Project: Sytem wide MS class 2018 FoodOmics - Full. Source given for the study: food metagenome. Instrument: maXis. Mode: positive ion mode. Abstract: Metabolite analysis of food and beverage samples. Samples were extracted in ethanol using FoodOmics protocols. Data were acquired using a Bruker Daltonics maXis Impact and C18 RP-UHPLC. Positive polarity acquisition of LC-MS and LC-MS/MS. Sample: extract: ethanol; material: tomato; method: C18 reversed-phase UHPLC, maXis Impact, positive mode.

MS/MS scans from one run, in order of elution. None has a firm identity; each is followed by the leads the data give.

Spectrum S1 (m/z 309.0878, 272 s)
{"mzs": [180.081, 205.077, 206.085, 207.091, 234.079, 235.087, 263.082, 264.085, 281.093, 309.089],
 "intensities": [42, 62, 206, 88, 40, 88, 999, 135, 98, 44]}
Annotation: Likely Flazin, O=C(O)c1cc2c([nH]c3ccccc32)c(-c2ccc(CO)o2)n1 (C17H12N2O4, [M+H]+). Likely class: Harmala alkaloids. Confidence 0.81.
Chance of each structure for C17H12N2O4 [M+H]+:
- Flazin, O=C(O)c1cc2c([nH]c3ccccc32)c(-c2ccc(CO)o2)n1: 0.81
- something else: 0.19
Peak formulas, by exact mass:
- 180.081 C13H10N+
- 205.077 C14H9N2+
- 206.085 C14H10N2+•
- 207.091 C14H11N2+
- 235.087 C15H11N2O+
- 263.082 C16H11N2O2+
- 281.093 C16H13N2O3+
- 309.089 C17H13N2O4+ precursor

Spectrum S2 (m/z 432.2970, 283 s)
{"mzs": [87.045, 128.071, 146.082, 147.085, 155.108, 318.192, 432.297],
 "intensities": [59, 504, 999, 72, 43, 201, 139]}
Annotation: Best ion formula, uncertain: C22H42NO7+. Confidence 0.76.
Peak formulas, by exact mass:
- 87.045 C4H7O2+
- 128.071 C6H10NO2+
- 146.082 C6H12NO3+
- 155.108 C9H15O2+
- 318.192 C15H28NO6+
- 432.297 C22H42NO7+ precursor

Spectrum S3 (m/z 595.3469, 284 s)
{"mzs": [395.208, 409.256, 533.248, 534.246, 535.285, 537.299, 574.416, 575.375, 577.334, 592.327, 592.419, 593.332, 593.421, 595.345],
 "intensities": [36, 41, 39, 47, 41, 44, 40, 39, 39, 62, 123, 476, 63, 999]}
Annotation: Ranked ion formulas (unconfirmed): C39H47O5+, score 0.39. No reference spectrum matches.

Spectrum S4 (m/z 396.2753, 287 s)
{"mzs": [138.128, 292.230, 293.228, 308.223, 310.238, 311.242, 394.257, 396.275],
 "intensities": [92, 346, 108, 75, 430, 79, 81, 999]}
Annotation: Best ion formula, uncertain: C22H38NO5+. Confidence 0.60.
Peak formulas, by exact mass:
- 138.128 C9H16N+
- 292.230 C18H30NO2+
- 308.223 C18H30NO3+
- 310.238 C18H32NO3+
- 396.275 C22H38NO5+ precursor

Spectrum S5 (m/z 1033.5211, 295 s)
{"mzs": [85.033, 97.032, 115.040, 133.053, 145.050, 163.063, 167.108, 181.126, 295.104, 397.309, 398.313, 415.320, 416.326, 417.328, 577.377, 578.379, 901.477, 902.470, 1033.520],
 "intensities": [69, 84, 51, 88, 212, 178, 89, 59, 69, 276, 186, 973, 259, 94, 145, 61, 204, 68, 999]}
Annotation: Likely formula C50H80O22 ([M+H]+, ion C50H81O22+). Likely class: Steroids and steroid derivatives. Confidence 0.84.
Chance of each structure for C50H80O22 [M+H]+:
- CC1CCC2(OC1)OC1CC3C4CC=C5CC(OC6OC(CO)C(OC7OC(CO)C(O)C(OC8OCC(O)C(O)C8O)C7OC7OC(CO)C(O)C(O)C7O)C(O)C6O)CCC5(C)C4CCC3(C)C1C2C: 0.13
- CC1CCC2(OC1)OC1CC3C4CC=C5CC(OC6OC(CO)C(OC7OC(CO)C(O)C(OC8COC(O)C(O)C8O)C7OC7OC(CO)C(O)C(O)C7O)C(O)C6O)CCC5(C)C4CCC3(C)C1C2C: 0.11
- CC1CCC2(OC1)OC1CC3C4CC=C5CC(OC6OC(CO)C(OC7OC(CO)C(O)C(OC8OC(CO)C(O)C8O)C7OC7OC(CO)C(O)C(O)C7O)C(O)C6O)CCC5(C)C4CCC3(C)C1C2C: 0.08
- CC1CCC2(OC1)OC1CC3C4CC=C5CC(OC6OC(CO)C(OC7OC(CO)C(O)C(OC8OCC(O)C(O)C8O)C7O)C(O)C6OC6OC(CO)C(O)C(O)C6O)CCC5(C)C4CCC3(C)C1C2C: 0.04
- something else: 0.64
Peak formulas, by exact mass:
- 115.040 C5H7O3+
- 145.050 C6H9O4+
- 167.108 C10H15O2+
- 295.104 C11H19O9+
- 397.309 C27H41O2+
- 415.320 C27H43O3+
- 577.377 C33H53O8+
- 901.477 C45H73O18+
- 1033.520 C50H81O22+ precursor

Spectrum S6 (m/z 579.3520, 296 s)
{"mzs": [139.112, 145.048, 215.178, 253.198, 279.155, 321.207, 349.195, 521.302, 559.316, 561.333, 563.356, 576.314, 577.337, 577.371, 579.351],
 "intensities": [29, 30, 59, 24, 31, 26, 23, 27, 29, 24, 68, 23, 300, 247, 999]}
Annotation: Best ion formula, uncertain: C30H52NaO9+. A better scan would help confirm this.

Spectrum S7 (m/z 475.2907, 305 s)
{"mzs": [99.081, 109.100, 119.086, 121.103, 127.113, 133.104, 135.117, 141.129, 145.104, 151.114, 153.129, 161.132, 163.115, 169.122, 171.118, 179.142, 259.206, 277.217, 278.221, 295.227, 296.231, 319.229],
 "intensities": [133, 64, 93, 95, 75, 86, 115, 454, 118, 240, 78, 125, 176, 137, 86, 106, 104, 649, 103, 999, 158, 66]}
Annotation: Losses from the precursor: C6H12O6 to 295.227. By mass alone: 171.118 C13H15+, 153.129 C10H17O+, 151.114 C10H15O+, 141.129 C9H17O+, 135.117 C10H15+, 121.103 C9H13+, 119.086 C9H11+. No formula scored well. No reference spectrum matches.

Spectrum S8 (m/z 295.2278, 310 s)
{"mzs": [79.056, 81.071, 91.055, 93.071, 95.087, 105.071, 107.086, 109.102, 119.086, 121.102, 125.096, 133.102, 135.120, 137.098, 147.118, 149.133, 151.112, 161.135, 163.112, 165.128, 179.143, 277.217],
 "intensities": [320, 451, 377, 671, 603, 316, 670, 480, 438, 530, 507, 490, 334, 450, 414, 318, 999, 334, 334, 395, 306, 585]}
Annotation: Likely formula C18H30O3 ([M+H]+, ion C18H31O3+). Likely class: Fatty Acyls. Confidence 0.95.
Peak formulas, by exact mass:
- 81.071 C6H9+
- 91.055 C7H7+
- 93.071 C7H9+
- 95.087 C7H11+
- 105.071 C8H9+
- 107.086 C8H11+
- 109.102 C8H13+
- 119.086 C9H11+
- 121.102 C9H13+
- 125.096 C8H13O+
- 133.102 C10H13+
- 147.118 C11H15+
- 149.133 C11H17+
- 151.112 C10H15O+
- 163.112 C11H15O+
- 165.128 C11H17O+
- 179.143 C12H19O+
- 277.217 C18H29O2+

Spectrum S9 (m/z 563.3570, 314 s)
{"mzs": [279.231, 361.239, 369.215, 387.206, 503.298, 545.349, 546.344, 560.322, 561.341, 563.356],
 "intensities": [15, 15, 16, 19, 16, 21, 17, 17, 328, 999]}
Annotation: Best ion formula, uncertain: C30H52NaO8+. A better scan would help confirm this.

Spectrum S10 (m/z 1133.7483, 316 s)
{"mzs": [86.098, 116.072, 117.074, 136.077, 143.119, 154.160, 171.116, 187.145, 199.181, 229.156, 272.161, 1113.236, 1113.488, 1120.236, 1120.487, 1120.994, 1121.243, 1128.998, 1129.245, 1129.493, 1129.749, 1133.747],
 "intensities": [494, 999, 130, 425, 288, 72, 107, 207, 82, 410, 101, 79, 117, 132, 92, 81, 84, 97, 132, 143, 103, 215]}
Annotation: By mass alone: 154.160 C10H20N+, 116.072 C5H10NO2+, 86.098 C5H12N+. Commonly read as 86.098 (leucine or isoleucine immonium), though other structures fit. No formula scored well. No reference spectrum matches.

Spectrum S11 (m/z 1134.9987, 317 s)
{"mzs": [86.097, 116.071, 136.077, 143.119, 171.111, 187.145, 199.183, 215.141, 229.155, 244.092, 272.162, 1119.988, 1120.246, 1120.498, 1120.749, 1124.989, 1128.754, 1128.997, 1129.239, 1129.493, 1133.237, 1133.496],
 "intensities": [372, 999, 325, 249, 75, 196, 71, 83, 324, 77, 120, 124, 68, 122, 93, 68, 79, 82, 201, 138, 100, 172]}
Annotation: By mass alone: 116.071 C5H10NO2+, 86.097 C5H12N+. Commonly read as 86.097 (leucine or isoleucine immonium), though other structures fit. No formula scored well. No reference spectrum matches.

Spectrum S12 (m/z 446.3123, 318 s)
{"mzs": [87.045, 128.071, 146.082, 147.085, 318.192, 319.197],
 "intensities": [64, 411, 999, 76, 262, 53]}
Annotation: Ranked ion formulas (unconfirmed): C23H44NO7+, score 0.51. If C23H44NO7+: fragment formulas: 318.192 C15H28NO6+, 146.082 C6H12NO3+, 128.071 C6H10NO2+, 87.045 C4H7O2+. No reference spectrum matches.

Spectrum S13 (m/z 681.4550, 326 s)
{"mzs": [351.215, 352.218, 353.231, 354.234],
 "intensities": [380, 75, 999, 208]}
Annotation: Ranked ion formulas (unconfirmed): C38H65O10+, score 0.08. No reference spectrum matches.

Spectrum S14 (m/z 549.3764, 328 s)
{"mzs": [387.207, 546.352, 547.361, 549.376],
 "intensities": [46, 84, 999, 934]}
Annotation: Ranked ion formulas (unconfirmed): C27H53N2O9+, score 0.51. If right, neutral C27H52N2O9, [M+H]+. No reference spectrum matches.

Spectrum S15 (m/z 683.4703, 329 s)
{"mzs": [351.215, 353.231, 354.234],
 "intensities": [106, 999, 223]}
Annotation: Best ion formula, uncertain: C36H68NaO10+. Confidence 0.52.
Peak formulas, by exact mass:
- 351.215 C18H32NaO5+
- 353.231 C18H34NaO5+

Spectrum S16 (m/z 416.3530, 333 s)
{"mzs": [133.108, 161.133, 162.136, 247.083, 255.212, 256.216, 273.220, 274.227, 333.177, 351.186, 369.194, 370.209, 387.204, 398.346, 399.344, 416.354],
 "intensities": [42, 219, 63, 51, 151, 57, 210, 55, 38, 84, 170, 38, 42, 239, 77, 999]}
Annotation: Best ion formula, uncertain: C27H46NO2+. The call may need more than this one scan.

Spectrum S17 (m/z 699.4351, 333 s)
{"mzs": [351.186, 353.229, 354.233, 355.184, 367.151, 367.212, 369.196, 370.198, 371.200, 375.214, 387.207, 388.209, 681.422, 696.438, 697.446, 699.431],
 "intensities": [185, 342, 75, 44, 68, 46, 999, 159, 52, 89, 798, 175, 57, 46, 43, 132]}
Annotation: Ranked ion formulas (unconfirmed): C38H59N4O8+, score 0.08. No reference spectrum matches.

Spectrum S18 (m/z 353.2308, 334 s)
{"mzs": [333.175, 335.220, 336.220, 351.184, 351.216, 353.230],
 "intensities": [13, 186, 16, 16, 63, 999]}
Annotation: Best ion formula, uncertain: C18H34NaO5+. Confidence 0.70.
Peak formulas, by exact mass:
- 335.220 C18H32NaO4+
- 353.230 C18H34NaO5+ precursor

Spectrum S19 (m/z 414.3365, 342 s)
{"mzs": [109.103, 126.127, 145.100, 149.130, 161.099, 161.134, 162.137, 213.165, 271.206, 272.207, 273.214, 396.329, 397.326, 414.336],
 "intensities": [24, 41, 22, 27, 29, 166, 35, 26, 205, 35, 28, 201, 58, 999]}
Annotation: [M+H]+ of C27H43NO2; best candidate, uncertain: Solasodine, CC1CCC2(NC1)OC1CC3C4CC=C5CC(O)CCC5(C)C4CCC3(C)C1C2C. Confidence 0.59.
Chance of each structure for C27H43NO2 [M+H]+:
- Solasodine, CC1CCC2(NC1)OC1CC3C4CC=C5CC(O)CCC5(C)C4CCC3(C)C1C2C: 0.59
- CC1CCC2(NC1)OC1CC3C4CCC5CCC=C(O)C5(C)C4CCC3(C)C1C2C: 0.06
- something else: 0.35
Peak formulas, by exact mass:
- 109.103 C8H13+
- 161.134 C12H17+
- 213.165 C16H21+
- 271.206 C19H27O+
- 396.329 C27H42NO+
- 414.336 C27H44NO2+ precursor

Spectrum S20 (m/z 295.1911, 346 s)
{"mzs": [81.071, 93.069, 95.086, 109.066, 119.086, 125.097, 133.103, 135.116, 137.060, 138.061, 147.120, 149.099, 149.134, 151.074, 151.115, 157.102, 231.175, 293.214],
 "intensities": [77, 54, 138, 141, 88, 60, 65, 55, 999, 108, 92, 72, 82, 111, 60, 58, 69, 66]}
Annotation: Likely formula C17H26O4 ([M+H]+, ion C17H27O4+). Confidence 0.82.
Peak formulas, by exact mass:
- 81.071 C6H9+
- 95.086 C7H11+
- 109.066 C7H9O+
- 119.086 C9H11+
- 125.097 C8H13O+
- 133.103 C10H13+
- 135.116 C10H15+
- 137.060 C8H9O2+
- 149.134 C11H17+
- 157.102 C12H13+
- 231.175 C16H23O+

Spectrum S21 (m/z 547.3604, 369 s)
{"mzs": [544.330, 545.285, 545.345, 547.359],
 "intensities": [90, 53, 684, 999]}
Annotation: Best ion formula, uncertain: C30H52NaO7+. A better scan would help confirm this.

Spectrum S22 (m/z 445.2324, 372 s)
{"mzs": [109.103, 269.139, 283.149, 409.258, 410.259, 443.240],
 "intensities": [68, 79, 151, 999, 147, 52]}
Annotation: Losses from the precursor: HCl to 409.258. By mass alone: 109.103 C8H13+. No formula scored well. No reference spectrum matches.
